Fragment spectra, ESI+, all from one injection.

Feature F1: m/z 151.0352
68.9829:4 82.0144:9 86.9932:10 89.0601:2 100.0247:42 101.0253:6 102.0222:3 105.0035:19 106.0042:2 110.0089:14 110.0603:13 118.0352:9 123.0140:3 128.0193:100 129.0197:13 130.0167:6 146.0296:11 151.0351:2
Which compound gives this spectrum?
Probably not a sample metabolite as such: magnesium adduct ion, MgC5H7N2O2+. It comes off at 0.5 min.

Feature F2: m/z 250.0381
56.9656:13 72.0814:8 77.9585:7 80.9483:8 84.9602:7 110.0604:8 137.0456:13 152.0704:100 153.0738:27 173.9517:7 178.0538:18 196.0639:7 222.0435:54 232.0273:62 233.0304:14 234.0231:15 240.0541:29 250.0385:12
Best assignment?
Tentative composition C8H12NO6S+. It comes off at 0.5 min.
Structure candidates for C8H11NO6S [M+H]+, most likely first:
- 0.05 NCC(O)c1ccc(O)c(OS(=O)(=O)O)c1
- 0.05 Norepinephrine sulfate, NCC(O)c1ccc(OS(=O)(=O)O)c(O)c1
- 0.90 other
Assigned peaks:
- m/z 72.0814 C4H10N+ loss of C4H2O6S
- m/z 110.0604 C6H8NO+ loss of C2H4O5S
- m/z 152.0704 C8H10NO2+ loss of H2O4S
- m/z 178.0538 C6H12NO3S+ loss of C2O3
- m/z 222.0435 C7H12NO5S+ loss of CO
- m/z 232.0273 C8H10NO5S+ loss of H2O
- m/z 250.0385 C8H12NO6S+ (precursor)

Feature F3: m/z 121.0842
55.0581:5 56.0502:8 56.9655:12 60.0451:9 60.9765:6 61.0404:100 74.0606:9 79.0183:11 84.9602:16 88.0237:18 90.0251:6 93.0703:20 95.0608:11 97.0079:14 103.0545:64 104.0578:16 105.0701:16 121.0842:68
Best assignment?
Tentative composition C8H10N+. What was isolated is the M+1 isotope of that ion. It comes off at 0.6 min.

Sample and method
Species: Homo sapiens
MS platform: Q Exactive
Sample: material: blood plasma
Study: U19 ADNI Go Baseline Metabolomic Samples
Tags: plasma
